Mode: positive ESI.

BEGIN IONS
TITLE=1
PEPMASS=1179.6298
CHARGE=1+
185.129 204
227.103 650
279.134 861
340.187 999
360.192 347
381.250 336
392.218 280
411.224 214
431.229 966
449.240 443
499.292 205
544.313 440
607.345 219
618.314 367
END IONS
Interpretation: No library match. No confident formula. Eluted at 4.1 min.

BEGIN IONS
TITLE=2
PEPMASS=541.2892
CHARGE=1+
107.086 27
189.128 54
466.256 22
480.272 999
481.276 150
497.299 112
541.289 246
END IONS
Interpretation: [M+Na]+ of C28H42N2O7; a weak lead is COC1CCC=C(C)C(=O)Nc2ccc(O)c(c2)CC(C)CC(OC)C(O)C(C)C=C(C)C1OC(N)=O or something close to it. Eluted at 4.2 min.
Peaks: 189.128: C13H17O+; 480.272: C27H39NNaO5+ (loss of CH3NO2); 497.299: C27H42N2NaO5+ (loss of CO2); 541.289: C28H42N2NaO7+ (precursor)

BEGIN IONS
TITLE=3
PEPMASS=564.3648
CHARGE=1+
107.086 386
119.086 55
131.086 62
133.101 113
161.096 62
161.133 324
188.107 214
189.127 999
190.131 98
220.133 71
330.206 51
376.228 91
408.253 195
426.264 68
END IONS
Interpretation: [M+NH4]+ of C30H46N2O7; a weak lead is CCc1c(O)cc2cc1CC(C)CC(OC)C(O)C(C)C=C(C)C(OC(N)=O)C(OC)CCC=C(C)C(=O)N2 or something close to it. Eluted at 4.2 min.
Peaks: 107.086: C8H11+; 119.086: C9H11+; 131.086: C10H11+; 133.101: C10H13+; 161.096: C11H13O+; 161.133: C12H17+; 188.107: C12H14NO+; 189.127: C13H17O+; 220.133: C13H18NO2+; 330.206: C20H28NO3+

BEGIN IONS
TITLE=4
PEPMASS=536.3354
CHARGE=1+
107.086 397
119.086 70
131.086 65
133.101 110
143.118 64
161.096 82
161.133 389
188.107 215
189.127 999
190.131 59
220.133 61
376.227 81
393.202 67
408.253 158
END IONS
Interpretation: Likely EH21A2, COC1CCC=C(C)C(=O)Nc2cc(O)cc(c2)CC(C)CC(OC)C(O)C(C)C=C(C)C1OC(N)=O or a close isomer (C28H42N2O7, [M+NH4]+). Eluted at 4.2 min.
Peaks: 107.086: C8H11+; 119.086: C9H11+; 131.086: C10H11+; 133.101: C10H13+; 143.118: C7H15N2O+; 161.096: C11H13O+; 161.133: C12H17+; 188.107: C12H14NO+; 189.127: C13H17O+; 220.133: C13H18NO2+; 376.227: C25H30NO2+ (loss of C3H16N2O5); 393.202: C20H29N2O6+ (loss of C8H17NO); 408.253: C26H34NO3+ (loss of C2H12N2O4)
Ranked candidates for C28H42N2O7 [M+NH4]+: EH21A2, COC1CCC=C(C)C(=O)Nc2cc(O)cc(c2)CC(C)CC(OC)C(O)C(C)C=C(C)C1OC(N)=O (0.10); something else (0.90)

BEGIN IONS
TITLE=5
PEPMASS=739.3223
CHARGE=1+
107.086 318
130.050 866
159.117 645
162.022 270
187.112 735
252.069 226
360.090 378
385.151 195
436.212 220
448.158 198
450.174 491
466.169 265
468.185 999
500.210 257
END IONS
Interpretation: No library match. No confident formula. By mass alone: 159.117 C12H15+, 130.050 C5H8NO3+, 107.086 C8H11+. Eluted at 4.3 min.

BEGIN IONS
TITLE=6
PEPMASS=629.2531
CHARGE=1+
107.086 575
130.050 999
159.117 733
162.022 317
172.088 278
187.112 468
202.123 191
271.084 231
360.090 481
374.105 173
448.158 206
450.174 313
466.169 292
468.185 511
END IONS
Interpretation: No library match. No confident formula. By mass alone: 159.117 C12H15+, 130.050 C5H8NO3+, 107.086 C8H11+. Eluted at 4.3 min.

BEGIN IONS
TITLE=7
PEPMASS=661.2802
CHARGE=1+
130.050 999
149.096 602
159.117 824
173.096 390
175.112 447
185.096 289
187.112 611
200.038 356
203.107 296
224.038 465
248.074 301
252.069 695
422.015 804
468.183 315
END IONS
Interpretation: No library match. No confident formula. By mass alone: 159.117 C12H15+, 149.096 C10H13O+, 130.050 C5H8NO3+. Eluted at 4.3 min.

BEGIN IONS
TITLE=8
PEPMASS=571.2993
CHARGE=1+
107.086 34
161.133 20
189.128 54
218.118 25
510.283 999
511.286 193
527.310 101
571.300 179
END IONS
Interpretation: [M+Na]+ of C29H44N2O8; a weak lead is COC1CCC=C(C)C(=O)Nc2cc(O)c(C)c(c2)C(O)C(C)CC(OC)C(O)C(C)C=C(C)C1OC(N)=O or something close to it. Eluted at 4.3 min.
Peaks: 189.128: C13H17O+; 510.283: C28H41NNaO6+ (loss of CH3NO2); 527.310: C28H44N2NaO6+ (loss of CO2); 571.300: C29H44N2NaO8+ (precursor)

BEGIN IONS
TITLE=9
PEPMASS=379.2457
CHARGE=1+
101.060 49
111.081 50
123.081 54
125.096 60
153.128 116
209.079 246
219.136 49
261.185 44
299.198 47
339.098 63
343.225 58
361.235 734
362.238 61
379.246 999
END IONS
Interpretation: Tentative composition C20H36NaO5+. Class: Prenol lipids. Eluted at 4.4 min.
Peaks: 101.060: C5H9O2+; 111.081: C7H11O+; 123.081: C8H11O+; 125.096: C8H13O+; 153.128: C10H17O+; 209.079: C9H14NaO4+ (loss of C11H22O); 219.136: C12H20NaO2+ (loss of C8H16O3); 261.185: C17H25O2+ (loss of C3H11NaO3); 361.235: C20H34NaO4+ (loss of H2O); 379.246: C20H36NaO5+ (precursor)

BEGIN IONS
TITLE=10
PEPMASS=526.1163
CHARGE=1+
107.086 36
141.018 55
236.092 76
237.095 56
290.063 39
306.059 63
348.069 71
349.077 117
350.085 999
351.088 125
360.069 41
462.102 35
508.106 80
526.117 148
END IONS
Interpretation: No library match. Tentative formulas, best first: C18H28N3O11S2+ (score 0.11, explains 91%). Losses from the precursor: C6H8O6 to 350.085. By mass alone: 141.018 C6H5O4+. Eluted at 4.4 min.

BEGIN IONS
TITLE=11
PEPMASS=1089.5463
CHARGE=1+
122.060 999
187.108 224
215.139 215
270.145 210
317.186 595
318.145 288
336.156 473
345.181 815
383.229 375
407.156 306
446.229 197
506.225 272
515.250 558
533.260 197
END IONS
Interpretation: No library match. No confident formula. By mass alone: 122.060 C7H8NO+. Eluted at 4.4 min.

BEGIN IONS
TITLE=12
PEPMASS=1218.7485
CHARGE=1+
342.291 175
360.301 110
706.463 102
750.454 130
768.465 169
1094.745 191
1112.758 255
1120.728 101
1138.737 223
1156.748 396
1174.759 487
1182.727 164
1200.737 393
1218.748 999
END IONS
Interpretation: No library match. No confident formula. Losses from the precursor: H2O to 1200.737, 2 H2O to 1182.727, CO2 to 1174.759. Eluted at 4.5 min.

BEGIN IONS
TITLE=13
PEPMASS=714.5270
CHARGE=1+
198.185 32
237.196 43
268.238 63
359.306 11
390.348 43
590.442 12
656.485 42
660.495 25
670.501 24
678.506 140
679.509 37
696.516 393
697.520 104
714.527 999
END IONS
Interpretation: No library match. Tentative formulas, best first: C38H72N3O9+ (score 0.32, explains 81%). Losses from the precursor: H2O to 696.516, 2 H2O to 678.506. Eluted at 4.6 min.

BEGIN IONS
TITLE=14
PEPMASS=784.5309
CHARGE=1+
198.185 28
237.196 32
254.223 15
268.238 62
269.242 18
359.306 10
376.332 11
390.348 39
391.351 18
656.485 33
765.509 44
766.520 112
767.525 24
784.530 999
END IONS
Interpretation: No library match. No confident formula. Losses from the precursor: H2O to 766.520. Eluted at 4.6 min.

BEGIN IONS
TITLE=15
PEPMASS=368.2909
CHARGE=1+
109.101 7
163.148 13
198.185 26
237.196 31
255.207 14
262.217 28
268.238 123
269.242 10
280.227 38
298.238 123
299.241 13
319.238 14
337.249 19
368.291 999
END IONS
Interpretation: C20H38N3O3+; most likely C20H37N3O3 as [M+H]+. No structure assigned. Eluted at 4.6 min.
Peaks: 109.101: C8H13+; 163.148: C12H19+; 198.185: C12H24NO+ (loss of C8H14N2O2); 237.196: C14H25N2O+ (loss of C6H13NO2); 255.207: C14H27N2O2+ (loss of C6H11NO); 262.217: C17H28NO+ (loss of C3H10N2O2); 268.238: C15H30N3O+ (loss of C5H8O2); 280.227: C17H30NO2+ (loss of C3H8N2O); 298.238: C17H32NO3+ (loss of C3H6N2); 319.238: C19H31N2O2+ (loss of CH7NO); 337.249: C19H33N2O3+ (loss of CH5N); 368.291: C20H38N3O3+ (precursor)

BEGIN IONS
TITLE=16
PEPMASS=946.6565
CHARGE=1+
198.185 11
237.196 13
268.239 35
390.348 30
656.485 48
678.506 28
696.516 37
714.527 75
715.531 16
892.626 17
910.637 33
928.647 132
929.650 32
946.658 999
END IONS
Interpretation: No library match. No confident formula. Losses from the precursor: H2O to 928.647, 2 H2O to 910.637, 3 H2O to 892.626. Eluted at 4.6 min.

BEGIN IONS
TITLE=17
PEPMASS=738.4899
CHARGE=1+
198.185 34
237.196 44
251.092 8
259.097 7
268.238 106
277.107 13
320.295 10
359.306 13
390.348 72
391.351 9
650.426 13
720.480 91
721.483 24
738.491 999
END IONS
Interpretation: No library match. Tentative formulas, best first: C39H68N3O10+ (score 0.78, explains 88%). Top candidate: [M+H]+ of C39H67N3O10. Under C39H68N3O10+: fragment formulas: 720.480 C39H66N3O9+, 650.426 C36H60NO9+, 390.348 C24H44N3O+, 359.306 C23H39N2O+, 320.295 C21H38NO+, 277.107 C15H17O5+, 268.238 C15H30N3O+, 259.097 C15H15O4+, 251.092 C13H15O5+, 237.196 C14H25N2O+, 198.185 C12H24NO+. Losses from the precursor: H2O to 720.480. Eluted at 4.7 min.

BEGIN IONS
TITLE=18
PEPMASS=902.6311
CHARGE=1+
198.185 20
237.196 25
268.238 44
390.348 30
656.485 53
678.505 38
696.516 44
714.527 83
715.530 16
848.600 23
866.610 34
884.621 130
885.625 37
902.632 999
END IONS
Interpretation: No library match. No confident formula. Losses from the precursor: H2O to 884.621, 2 H2O to 866.610, 3 H2O to 848.600. Eluted at 4.7 min.

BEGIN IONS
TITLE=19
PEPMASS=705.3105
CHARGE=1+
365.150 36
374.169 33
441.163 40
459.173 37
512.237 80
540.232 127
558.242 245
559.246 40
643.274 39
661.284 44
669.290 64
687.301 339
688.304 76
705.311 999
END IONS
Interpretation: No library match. No confident formula. Losses from the precursor: H2O to 687.301, 2 H2O to 669.290. Eluted at 4.7 min.

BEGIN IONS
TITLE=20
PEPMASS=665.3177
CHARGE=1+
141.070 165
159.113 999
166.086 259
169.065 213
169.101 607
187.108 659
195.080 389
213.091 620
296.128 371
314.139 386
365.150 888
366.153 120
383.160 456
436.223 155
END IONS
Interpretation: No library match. No confident formula. By mass alone: 169.101 C13H13+, 166.086 C9H12NO2+, 159.113 C7H15N2O2+, 141.070 C11H9+. Eluted at 4.7 min.

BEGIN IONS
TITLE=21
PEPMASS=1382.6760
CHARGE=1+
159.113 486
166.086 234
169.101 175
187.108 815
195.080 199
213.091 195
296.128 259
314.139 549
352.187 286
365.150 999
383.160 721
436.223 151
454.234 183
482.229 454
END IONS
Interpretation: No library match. No confident formula. By mass alone: 169.101 C13H13+, 159.113 C7H15N2O2+. Eluted at 4.7 min.

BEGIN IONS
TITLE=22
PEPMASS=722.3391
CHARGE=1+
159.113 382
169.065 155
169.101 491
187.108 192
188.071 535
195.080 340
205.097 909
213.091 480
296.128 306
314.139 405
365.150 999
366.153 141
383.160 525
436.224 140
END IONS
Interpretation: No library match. No confident formula. By mass alone: 169.101 C13H13+, 159.113 C7H15N2O2+. Eluted at 4.7 min.

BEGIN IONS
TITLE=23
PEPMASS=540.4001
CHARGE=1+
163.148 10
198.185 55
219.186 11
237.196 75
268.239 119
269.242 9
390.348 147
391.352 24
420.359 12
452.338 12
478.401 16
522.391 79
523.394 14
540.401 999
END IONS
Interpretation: Tentative composition C29H54N3O6+. Eluted at 4.8 min.
Peaks: 163.148: C12H19+; 198.185: C12H24NO+; 219.186: C14H23N2+; 237.196: C14H25N2O+; 268.239: C15H30N3O+; 390.348: C24H44N3O+ (loss of C5H10O5); 420.359: C25H46N3O2+ (loss of C4H8O4); 452.338: C26H46NO5+ (loss of C3H8N2O); 478.401: C28H52N3O3+ (loss of CH2O3); 522.391: C29H52N3O5+ (loss of H2O); 540.401: C29H54N3O6+ (precursor)

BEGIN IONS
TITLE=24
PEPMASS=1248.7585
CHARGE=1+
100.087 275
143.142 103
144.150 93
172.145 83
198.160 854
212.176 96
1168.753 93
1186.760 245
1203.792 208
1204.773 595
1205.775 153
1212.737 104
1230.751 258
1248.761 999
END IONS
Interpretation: Tentative composition C62H110N3O22+. This ion alone may not settle the call. Eluted at 4.8 min.
Peaks: 100.087: C4H10N3+; 144.150: C7H18N3+; 172.145: C8H18N3O+; 198.160: C10H20N3O+; 212.176: C11H22N3O+; 1186.760: C61H108N3O19+ (loss of CH2O3); 1212.737: C62H106N3O20+ (loss of 2 H2O); 1230.751: C62H108N3O21+ (loss of H2O); 1248.761: C62H110N3O22+ (precursor)

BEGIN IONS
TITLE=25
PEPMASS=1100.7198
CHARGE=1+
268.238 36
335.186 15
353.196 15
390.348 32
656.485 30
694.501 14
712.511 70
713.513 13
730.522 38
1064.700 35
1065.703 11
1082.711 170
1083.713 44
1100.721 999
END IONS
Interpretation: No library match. No confident formula. Losses from the precursor: H2O to 1082.711, 2 H2O to 1064.700. Eluted at 4.8 min.

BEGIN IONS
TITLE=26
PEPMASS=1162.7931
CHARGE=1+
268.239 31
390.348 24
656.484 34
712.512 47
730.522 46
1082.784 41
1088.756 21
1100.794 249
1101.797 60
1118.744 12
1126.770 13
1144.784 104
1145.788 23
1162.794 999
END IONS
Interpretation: Tentative composition C57H104N13O12+. Eluted at 4.8 min.
Peaks: 268.239: C15H30N3O+; 390.348: C24H44N3O+; 1088.756: C54H98N13O10+ (loss of C3H6O2); 1100.794: C56H102N13O9+ (loss of CH2O3); 1126.770: C57H100N13O10+ (loss of 2 H2O); 1144.784: C57H102N13O11+ (loss of H2O); 1162.794: C57H104N13O12+ (precursor)

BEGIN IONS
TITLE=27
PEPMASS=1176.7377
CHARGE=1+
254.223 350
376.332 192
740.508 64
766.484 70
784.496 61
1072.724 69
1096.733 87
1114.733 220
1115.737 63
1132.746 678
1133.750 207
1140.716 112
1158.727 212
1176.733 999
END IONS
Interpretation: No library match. No confident formula. Losses from the precursor: H2O to 1158.727, 2 H2O to 1140.716, CO2 to 1132.746. Eluted at 4.9 min.

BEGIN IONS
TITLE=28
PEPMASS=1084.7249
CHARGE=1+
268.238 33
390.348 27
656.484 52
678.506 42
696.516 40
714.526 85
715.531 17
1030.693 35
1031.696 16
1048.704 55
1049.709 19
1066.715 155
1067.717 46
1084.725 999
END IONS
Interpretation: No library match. No confident formula. Losses from the precursor: H2O to 1066.715, 2 H2O to 1048.704, 3 H2O to 1030.693. Eluted at 4.9 min.

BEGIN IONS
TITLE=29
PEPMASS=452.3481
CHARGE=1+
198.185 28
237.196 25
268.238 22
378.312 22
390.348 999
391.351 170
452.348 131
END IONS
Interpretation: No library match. Tentative formulas, best first: C25H46N3O4+ (score 0.67, explains 82%). Top candidate: [M+H]+ of C25H45N3O4. Eluted at 4.9 min.

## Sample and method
Organism: Streptomyces sp.
Instrument: Q Exactive
Study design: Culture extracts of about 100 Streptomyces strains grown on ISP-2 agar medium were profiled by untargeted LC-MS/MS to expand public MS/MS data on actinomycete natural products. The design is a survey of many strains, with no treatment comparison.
Medium: ISP-2 agar
Method: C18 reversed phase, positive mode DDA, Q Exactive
Time: 14 days
Material: culture extract
Extract: methanol
Study: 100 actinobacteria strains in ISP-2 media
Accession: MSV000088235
